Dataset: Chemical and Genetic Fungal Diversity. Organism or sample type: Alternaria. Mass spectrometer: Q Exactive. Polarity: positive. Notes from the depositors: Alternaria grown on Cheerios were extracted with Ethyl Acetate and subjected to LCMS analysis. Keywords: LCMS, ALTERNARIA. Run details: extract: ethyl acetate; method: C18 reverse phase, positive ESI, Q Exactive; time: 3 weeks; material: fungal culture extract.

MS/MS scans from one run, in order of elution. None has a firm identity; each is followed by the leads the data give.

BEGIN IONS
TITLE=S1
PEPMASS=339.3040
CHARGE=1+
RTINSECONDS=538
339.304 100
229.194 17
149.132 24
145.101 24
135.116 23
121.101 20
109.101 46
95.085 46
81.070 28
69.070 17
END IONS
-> Tentative composition C25H39+.
Possible structures for C25H42O2 [M+H-2H2O]+ (probability): CC(=CCCC(C)C1CCC2(C)CC3(O)C(C)CCC3C(C)=CCC12)CO (11%); CC(=CCCC(C)C1(O)CCC(C)=CCC=C(C)CCC=C(C)CC1)CO (4%); none of these (85%)

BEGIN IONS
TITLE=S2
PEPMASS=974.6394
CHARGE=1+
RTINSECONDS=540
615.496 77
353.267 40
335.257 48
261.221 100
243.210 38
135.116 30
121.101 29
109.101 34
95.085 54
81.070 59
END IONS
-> Fragments with one fitting formula: 109.101 C8H13+, 95.085 C7H11+, 81.070 C6H9+. Formula: undetermined. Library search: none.

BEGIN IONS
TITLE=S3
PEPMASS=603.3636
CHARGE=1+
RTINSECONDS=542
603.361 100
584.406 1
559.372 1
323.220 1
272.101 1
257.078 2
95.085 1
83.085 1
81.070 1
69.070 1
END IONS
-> Main product ions: 257.078 C13H14NaO4+, 95.085 C7H11+, 81.070 C6H9+, 69.070 C5H9+. Tentative composition C36H52NaO6+.
